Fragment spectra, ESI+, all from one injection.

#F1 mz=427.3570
* 55.0550 [485] = C4H7+
* 57.0707 [599] = C4H9+
* 67.0549 [205] = C5H7+
* 69.0707 [375] = C5H9+
* 71.0498 [125] = C4H7O+
* 79.0549 [168] = C6H7+
* 81.0706 [333] = C6H9+
* 83.0861 [1000] = C6H11+
* 91.0547 [143] = C7H7+
* 93.0704 [352] = C7H9+
* 95.0860 [625] = C7H11+
* 97.1016 [214] = C7H13+
* 105.0700 [165] = C8H9+
* 107.0860 [181] = C8H11+
* 109.1012 [152] = C8H13+
* 133.1012 [120] = C10H13+
* 140.0816 [465]
* 145.1008 [140] = C11H13+
* 182.0929 [560]
* 289.2179 [156] = C19H29O2+
* 409.3476 [450] = C29H45O+ loss of H2O
* 427.3553 [495] = C29H47O2+ precursor
Result: Likely formula C29H46O2 ([M+H]+, ion C29H47O2+). Class: Steroids and steroid derivatives. Estimated probability 0.87. CE 27.5.
Candidates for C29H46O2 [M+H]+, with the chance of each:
- 0.10 6-Hydroxystigmasta-4,22-dien-3-one, CCC(C=CC(C)C1CCC2C3CC(O)C4=CC(=O)CCC4(C)C3CCC12C)C(C)C
- 0.10 7-Oxostigmasterol, CCC(C=CC(C)C1CCC2C3C(=O)C=C4CC(O)CCC4(C)C3CCC12C)C(C)C
- 0.07 CCC(C=CC(C)C1CCC2C3CC(=O)C4CC5OC5CC4(C)C3CCC12C)C(C)C
- 0.04 CCC(C=CC(C)C1CCC2C3CC=C4CC(O)CC(=O)C4(C)C3CCC12C)C(C)C
- 0.69 not listed

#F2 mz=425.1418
* 55.0551 [61] = C4H7+
* 67.0548 [61] = C5H7+
* 69.0707 [75] = C5H9+
* 70.0659 [85]
* 81.0706 [94] = C6H9+
* 84.0815 [42]
* 91.0547 [56] = C7H7+
* 93.0705 [66] = C7H9+
* 95.0860 [70] = C7H11+
* 105.0702 [66] = C8H9+
* 107.0497 [108] = C7H7O+
* 107.0857 [56] = C8H11+
* 109.1018 [85] = C8H13+
* 113.0004 [80]
* 119.0860 [56] = C9H11+
* 169.0263 [61] = C9H6NaO2+
* 177.0888 [160] = C9H14NaO2+
* 185.0424 [52] = C6H10NaO5+
* 227.0530 [192] = C8H12NaO6+
* 271.0426 [1000] = C9H12NaO8+
* 381.1521 [174] = C17H26NaO8+ loss of CO2
* 425.1447 [591] = C18H26NaO10+ precursor
Result: Ion formula probably C18H26NaO10+. Estimated probability 0.83. CE 27.5.

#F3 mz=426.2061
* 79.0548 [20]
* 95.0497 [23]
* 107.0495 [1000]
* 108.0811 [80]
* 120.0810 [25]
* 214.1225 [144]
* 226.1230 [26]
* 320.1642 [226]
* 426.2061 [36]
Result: Fragments with one fitting formula: 108.0811 C7H10N+, 107.0495 C7H7O+. CE 27.5.

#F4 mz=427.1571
* 150.0773 [1000]
* 271.1201 [38]
* 295.1147 [186] = C10H19N2O8+
Result: [M+H]+ of C16H22N6O8; best candidate, uncertain: CC(O)C(NC(=O)N(C)c1ncnc2c1ncn2C1OC(CO)C(O)C1O)C(=O)O. Class: Purine nucleosides. Estimated probability 0.51. CE 27.5.
Candidates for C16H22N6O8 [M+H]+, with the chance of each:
- 0.51 CC(O)C(NC(=O)N(C)c1ncnc2c1ncn2C1OC(CO)C(O)C1O)C(=O)O
- 0.49 not listed

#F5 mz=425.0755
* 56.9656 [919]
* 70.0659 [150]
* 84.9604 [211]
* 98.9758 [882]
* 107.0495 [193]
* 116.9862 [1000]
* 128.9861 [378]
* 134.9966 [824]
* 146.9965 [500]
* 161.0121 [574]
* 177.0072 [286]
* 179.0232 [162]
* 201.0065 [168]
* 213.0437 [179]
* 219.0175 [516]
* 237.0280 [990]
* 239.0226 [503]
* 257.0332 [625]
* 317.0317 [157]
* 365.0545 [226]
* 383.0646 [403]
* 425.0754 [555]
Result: Reads as calcium adduct ion (CaC17H21O10+). Estimated probability 0.85. CE 27.5.

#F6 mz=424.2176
* 70.0659 [153] = C4H8N+
* 72.0814 [145] = C4H10N+
* 79.0549 [121] = C6H7+
* 81.0342 [279] = C5H5O+
* 81.0707 [161] = C6H9+
* 84.0450 [151] = C4H6NO+
* 86.0971 [114] = C5H12N+
* 97.0288 [150] = C5H5O2+
* 99.0558 [204]
* 107.0496 [218] = C7H7O+
* 125.0236 [145] = C6H5O3+
* 130.0501 [126] = C5H8NO3+
* 145.0606 [310]
* 178.0711 [270] = C6H12NO5+
* 193.1225 [221] = C12H17O2+
* 196.0816 [1000] = C6H14NO6+
* 196.1323 [119]
* 211.1328 [435] = C12H19O3+
* 362.1813 [141] = C16H28NO8+ loss of C2H6O2
* 380.1911 [478]
* 406.2094 [348] = C18H32NO9+ loss of H2O
* 424.2178 [280] = C18H34NO10+ precursor
Result: Ion formula probably C18H34NO10+. Estimated probability 0.86. CE 27.5.

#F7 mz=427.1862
* 70.0659 [69] = C4H8N+
* 107.0496 [56] = C7H7O+
* 110.0603 [26]
* 120.0810 [141] = C8H10N+
* 131.0489 [21]
* 197.0836 [34]
* 210.0917 [28]
* 211.0990 [43]
* 212.1069 [243] = C14H14NO+
* 223.0641 [24]
* 226.1225 [294] = C15H16NO+
* 270.1126 [33]
* 271.1201 [1000] = C16H17NO3+•
* 272.1271 [160] = C13H20O6+•
* 367.1075 [38]
* 367.1637 [69]
* 391.1649 [42]
* 409.1738 [111]
* 427.1863 [337] = C23H27N2O6+ precursor
Result: Ion formula probably C23H27N2O6+. Estimated probability 0.68. CE 27.5.

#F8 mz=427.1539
* 115.0546 [247] = C9H7+
* 129.0700 [403] = C10H9+
* 131.0493 [316] = C9H7O+
* 141.0699 [383] = C11H9+
* 145.0649 [715] = C10H9O+
* 157.0649 [410] = C11H9O+
* 159.0806 [352] = C11H11O+
* 169.0650 [418] = C12H9O+
* 178.0781 [271] = C14H10+•
* 179.0858 [364] = C14H11+
* 207.0806 [317] = C15H11O+
* 231.0807 [258] = C17H11O+
* 235.0754 [1000] = C16H11O2+
* 247.0757 [293] = C17H11O2+
* 251.0703 [328] = C16H11O3+
* 253.0858 [389] = C16H13O3+
* 259.0758 [450] = C18H11O2+
* 379.1326 [318]
* 381.1486 [314] = C26H21O3+ loss of CH2O2
* 391.1334 [475] = C27H19O3+ loss of 2 H2O
* 397.1432 [670]
* 409.1429 [506]
Result: Ion formula probably C27H23O5+. Estimated probability 0.83. CE 27.5.
Candidates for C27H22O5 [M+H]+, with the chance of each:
- 0.10 Pulveraven A, COC(=O)C(c1ccccc1)C(C1=C(O)C(=Cc2ccccc2)OC1=O)c1ccccc1
- 0.07 O=C(OC1CCCc2ccccc2C1=O)c1ccc2c(c1)CC(c1ccccc1)OC2=O
- 0.83 not listed

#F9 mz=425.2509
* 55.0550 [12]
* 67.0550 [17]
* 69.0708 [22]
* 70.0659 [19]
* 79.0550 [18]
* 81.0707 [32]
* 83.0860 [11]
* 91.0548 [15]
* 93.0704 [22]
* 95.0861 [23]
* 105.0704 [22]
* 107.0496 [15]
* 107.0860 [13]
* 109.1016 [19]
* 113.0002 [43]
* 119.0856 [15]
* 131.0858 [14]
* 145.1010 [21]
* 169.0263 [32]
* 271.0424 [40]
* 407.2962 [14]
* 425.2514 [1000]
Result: Fragments with one fitting formula: 131.0858 C10H11+, 119.0856 C9H11+, 109.1016 C8H13+, 107.0860 C8H11+, 107.0496 C7H7O+, 105.0704 C8H9+, 95.0861 C7H11+, 93.0704 C7H9+, 91.0548 C7H7+, 83.0860 C6H11+, 79.0550 C6H7+. CE 27.5.

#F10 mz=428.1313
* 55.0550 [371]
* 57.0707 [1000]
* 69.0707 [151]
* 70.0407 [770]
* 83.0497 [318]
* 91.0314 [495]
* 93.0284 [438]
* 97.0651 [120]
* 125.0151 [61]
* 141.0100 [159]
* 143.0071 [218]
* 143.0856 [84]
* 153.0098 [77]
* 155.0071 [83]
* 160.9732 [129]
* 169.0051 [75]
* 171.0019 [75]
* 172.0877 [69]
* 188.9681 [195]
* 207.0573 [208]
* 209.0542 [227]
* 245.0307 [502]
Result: Fragments with one fitting formula: 172.0877 C10H10N3+, 143.0856 C11H11+, 97.0651 C6H9O+, 83.0497 C5H7O+. CE 27.5.

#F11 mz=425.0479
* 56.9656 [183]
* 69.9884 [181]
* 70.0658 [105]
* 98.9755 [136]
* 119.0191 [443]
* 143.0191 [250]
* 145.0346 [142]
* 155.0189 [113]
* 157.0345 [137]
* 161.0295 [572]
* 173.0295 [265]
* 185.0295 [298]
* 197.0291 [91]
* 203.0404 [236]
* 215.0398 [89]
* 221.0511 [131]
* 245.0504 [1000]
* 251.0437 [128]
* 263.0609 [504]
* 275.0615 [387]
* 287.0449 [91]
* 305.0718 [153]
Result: Fragments with one fitting formula: 70.0658 C4H8N+. CE 27.5.

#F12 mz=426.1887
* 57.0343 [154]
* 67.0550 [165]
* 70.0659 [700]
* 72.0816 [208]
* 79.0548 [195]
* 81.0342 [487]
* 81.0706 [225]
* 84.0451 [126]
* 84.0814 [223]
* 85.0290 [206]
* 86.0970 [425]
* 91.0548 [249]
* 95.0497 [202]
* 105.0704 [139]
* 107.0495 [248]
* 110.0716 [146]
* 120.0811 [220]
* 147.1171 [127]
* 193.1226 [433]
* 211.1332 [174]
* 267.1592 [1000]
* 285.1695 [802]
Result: Precursor loses C2H8NO4P to 285.1695. Fragments with one fitting formula: 147.1171 C11H15+, 120.0811 C8H10N+, 110.0716 C5H8N3+, 107.0495 C7H7O+, 105.0704 C8H9+, 95.0497 C6H7O+, 91.0548 C7H7+, 86.0970 C5H12N+, 85.0290 C4H5O2+, 84.0814 C5H10N+, 84.0451 C4H6NO+, 81.0706 C6H9+, 81.0342 C5H5O+, 79.0548 C6H7+. CE 27.5.

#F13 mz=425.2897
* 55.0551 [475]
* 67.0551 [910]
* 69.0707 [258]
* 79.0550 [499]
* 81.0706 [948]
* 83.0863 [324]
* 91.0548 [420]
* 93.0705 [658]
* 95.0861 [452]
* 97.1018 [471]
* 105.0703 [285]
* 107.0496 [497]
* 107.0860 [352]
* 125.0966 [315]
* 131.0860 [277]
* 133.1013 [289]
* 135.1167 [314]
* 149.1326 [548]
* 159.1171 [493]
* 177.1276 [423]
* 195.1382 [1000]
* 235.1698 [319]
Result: Fragments with one fitting formula: 159.1171 C12H15+, 149.1326 C11H17+, 135.1167 C10H15+, 133.1013 C10H13+, 131.0860 C10H11+, 125.0966 C8H13O+, 107.0860 C8H11+, 107.0496 C7H7O+, 105.0703 C8H9+, 97.1018 C7H13+, 95.0861 C7H11+, 93.0705 C7H9+, 91.0548 C7H7+, 81.0706 C6H9+. CE 27.5.

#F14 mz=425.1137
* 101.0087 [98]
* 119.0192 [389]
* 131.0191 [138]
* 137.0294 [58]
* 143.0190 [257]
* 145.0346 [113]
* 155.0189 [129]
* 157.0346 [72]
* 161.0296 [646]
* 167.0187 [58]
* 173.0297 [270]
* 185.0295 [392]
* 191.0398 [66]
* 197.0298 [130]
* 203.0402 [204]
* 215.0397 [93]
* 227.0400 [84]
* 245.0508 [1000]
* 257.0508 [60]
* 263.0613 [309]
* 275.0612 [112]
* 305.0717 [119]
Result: Precursor loses C6H10O5 to 263.0613, C6H12O6 to 245.0508. CE 27.5.

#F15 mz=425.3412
* 55.0551 [368] = C4H7+
* 57.0706 [244] = C4H9+
* 69.0707 [607] = C5H9+
* 79.0549 [147] = C6H7+
* 81.0706 [418] = C6H9+
* 83.0862 [495] = C6H11+
* 91.0547 [196] = C7H7+
* 93.0704 [643] = C7H9+
* 95.0861 [403] = C7H11+
* 97.1017 [242] = C7H13+
* 105.0702 [310] = C8H9+
* 107.0859 [298] = C8H11+
* 109.1014 [209] = C8H13+
* 121.0649 [152] = C8H9O+
* 121.1014 [186] = C9H13+
* 133.1010 [151] = C10H13+
* 135.0804 [199] = C9H11O+
* 151.0753 [456] = C9H11O2+
* 177.0914 [158] = C11H13O2+
* 287.2006 [316] = C19H27O2+
* 407.3297 [229]
* 425.3412 [1000] = C29H45O2+ precursor
Result: Likely formula C29H44O2 ([M+H]+, ion C29H45O2+). Estimated probability 0.84. CE 27.5.

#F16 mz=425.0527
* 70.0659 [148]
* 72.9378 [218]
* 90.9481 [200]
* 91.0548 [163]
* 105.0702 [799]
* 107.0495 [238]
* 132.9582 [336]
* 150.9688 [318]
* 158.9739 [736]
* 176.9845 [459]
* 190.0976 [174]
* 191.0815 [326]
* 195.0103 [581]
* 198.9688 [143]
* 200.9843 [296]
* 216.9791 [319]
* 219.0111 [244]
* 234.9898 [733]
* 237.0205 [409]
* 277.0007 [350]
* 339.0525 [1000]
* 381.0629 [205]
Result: Precursor loses CO2 to 381.0629, C3H2O3 to 339.0525. Fragments with one fitting formula: 107.0495 C7H7O+, 105.0702 C8H9+, 91.0548 C7H7+. Candidate ion formulas, none certain: C12H18N4O9PS+ 0.10. CE 27.5.

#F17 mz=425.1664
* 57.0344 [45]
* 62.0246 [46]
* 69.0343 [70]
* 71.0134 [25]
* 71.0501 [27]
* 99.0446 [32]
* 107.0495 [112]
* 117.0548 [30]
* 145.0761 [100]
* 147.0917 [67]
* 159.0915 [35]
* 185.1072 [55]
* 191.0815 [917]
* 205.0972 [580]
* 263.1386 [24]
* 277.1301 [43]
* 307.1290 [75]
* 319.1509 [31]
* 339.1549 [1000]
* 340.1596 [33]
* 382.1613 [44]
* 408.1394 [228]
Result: Candidate ion formulas, none certain: C18H25N4O8+ 0.85. If C18H25N4O8+: peaks explained: 382.1613 C17H24N3O7+, 339.1549 C16H23N2O6+, 307.1290 C15H19N2O5+, 277.1301 C13H17N4O3+, 205.0972 C11H13N2O2+, 191.0815 C10H11N2O2+, 185.1072 C12H13N2+, 147.0917 C9H11N2+, 145.0761 C9H9N2+, 107.0495 C7H7O+, 69.0343 C4H5O+, 62.0246 CH4NO2+, 57.0344 C3H5O+. CE 27.5.

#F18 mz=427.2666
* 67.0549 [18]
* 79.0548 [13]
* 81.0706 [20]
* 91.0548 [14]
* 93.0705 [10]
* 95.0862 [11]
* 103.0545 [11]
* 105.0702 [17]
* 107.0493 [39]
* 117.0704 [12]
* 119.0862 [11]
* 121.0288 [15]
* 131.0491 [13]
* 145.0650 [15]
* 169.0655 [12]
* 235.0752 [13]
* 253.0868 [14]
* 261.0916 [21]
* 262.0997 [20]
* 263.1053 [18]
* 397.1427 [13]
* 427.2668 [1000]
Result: Fragments with one fitting formula: 131.0491 C9H7O+, 119.0862 C9H11+, 117.0704 C9H9+, 107.0493 C7H7O+, 105.0702 C8H9+, 103.0545 C8H7+, 95.0862 C7H11+, 93.0705 C7H9+, 91.0548 C7H7+, 81.0706 C6H9+, 79.0548 C6H7+, 67.0549 C5H7+. CE 27.5.

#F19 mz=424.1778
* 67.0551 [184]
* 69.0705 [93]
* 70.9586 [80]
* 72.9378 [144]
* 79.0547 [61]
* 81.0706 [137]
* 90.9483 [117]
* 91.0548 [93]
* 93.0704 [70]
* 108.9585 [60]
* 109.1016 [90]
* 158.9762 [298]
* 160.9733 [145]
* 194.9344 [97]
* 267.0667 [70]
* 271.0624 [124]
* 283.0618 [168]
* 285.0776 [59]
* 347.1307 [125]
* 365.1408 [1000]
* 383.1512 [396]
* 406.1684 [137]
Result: Precursor loses H2O to 406.1684. Fragments with one fitting formula: 109.1016 C8H13+, 93.0704 C7H9+, 91.0548 C7H7+, 81.0706 C6H9+, 79.0547 C6H7+, 69.0705 C5H9+. CE 27.5.

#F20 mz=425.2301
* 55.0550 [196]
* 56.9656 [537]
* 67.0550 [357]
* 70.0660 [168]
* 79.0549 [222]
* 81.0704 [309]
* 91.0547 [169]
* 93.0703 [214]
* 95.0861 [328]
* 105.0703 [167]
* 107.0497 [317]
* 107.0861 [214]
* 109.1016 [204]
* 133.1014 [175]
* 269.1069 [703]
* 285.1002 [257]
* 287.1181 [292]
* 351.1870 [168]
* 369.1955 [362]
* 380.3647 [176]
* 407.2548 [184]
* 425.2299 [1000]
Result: Fragments with one fitting formula: 133.1014 C10H13+, 109.1016 C8H13+, 107.0861 C8H11+, 107.0497 C7H7O+, 105.0703 C8H9+, 95.0861 C7H11+, 93.0703 C7H9+, 91.0547 C7H7+, 81.0704 C6H9+, 79.0549 C6H7+. CE 27.5.

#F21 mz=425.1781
* 55.0550 [69] = C4H7+
* 67.0551 [108] = C5H7+
* 69.0705 [52] = C5H9+
* 79.0549 [97] = C6H7+
* 81.0706 [175] = C6H9+
* 85.0290 [51] = C4H5O2+
* 91.0547 [45] = C7H7+
* 93.0705 [75] = C7H9+
* 95.0608 [46]
* 95.0861 [89] = C7H11+
* 105.0703 [46] = C8H9+
* 107.0495 [127] = C7H7O+
* 107.0858 [54] = C8H11+
* 109.1015 [67] = C8H13+
* 119.0190 [59]
* 227.1278 [67] = C12H19O4+
* 243.0474 [129] = C8H12NaO7+
* 245.0631 [105] = C8H14NaO7+
* 287.0371 [1000]
* 289.0530 [883] = C9H14NaO9+
* 381.1873 [55]
* 425.1775 [773] = C19H30NaO9+ precursor
Result: Likely formula C19H30O9 ([M+Na]+, ion C19H30NaO9+). Estimated probability 0.91. CE 27.5.
Candidates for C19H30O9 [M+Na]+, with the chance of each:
- 0.49 C=CC(C)(CCC=C(C)C)OC1OC(COC(=O)CC(=O)O)C(O)C(O)C1O
- 0.18 CC(C)=CCCC(C)=CCOC1OC(COC(=O)CC(=O)O)C(O)C(O)C1O
- 0.33 not listed

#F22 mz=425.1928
* 56.0504 [30]
* 70.0659 [44] = C4H8N+
* 95.0497 [24]
* 107.0495 [1000] = C7H7O+
* 111.0553 [31]
* 126.0664 [31]
* 132.0444 [57] = C8H6NO+
* 150.0548 [54] = C8H8NO2+
* 151.0615 [36]
* 187.0863 [27]
* 202.0974 [26]
* 230.0919 [24]
* 231.0761 [161]
* 233.1395 [53] = C12H17N4O+
* 259.1188 [166] = C13H15N4O2+
* 277.1293 [576]
* 284.1141 [27]
* 302.1243 [267]
* 319.1511 [401]
* 383.1703 [31]
* 408.1666 [41] = C21H22N5O4+ loss of NH3
* 425.1933 [520] = C21H25N6O4+ precursor
Result: Likely formula C21H24N6O4 ([M+H]+, ion C21H25N6O4+). Estimated probability 0.78. CE 27.5.

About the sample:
Species named by the depositors: Cucurbita moschata
Mass spectrometer: Q Exactive
Data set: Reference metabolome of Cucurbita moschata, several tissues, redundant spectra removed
